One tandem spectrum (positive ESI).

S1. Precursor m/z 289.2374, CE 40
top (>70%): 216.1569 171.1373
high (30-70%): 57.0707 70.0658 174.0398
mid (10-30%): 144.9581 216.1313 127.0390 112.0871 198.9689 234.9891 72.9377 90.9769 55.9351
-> Fragments with one fitting formula: 112.0871 C5H10N3+, 70.0658 C4H8N+, 57.0707 C4H9+. Often a marker: 70.0658 (proline immonium); isomers are possible. The spectrum may be mixed. tR 2.9 min.

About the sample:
Sample origin: Triticum aestivum
Instrument: Thermo Q Exactive HF-X Orbitrap
Method: positive polarity, C18
Material: grain
Strain: Zhengmai 7698
Extract: 80% methanol
Sample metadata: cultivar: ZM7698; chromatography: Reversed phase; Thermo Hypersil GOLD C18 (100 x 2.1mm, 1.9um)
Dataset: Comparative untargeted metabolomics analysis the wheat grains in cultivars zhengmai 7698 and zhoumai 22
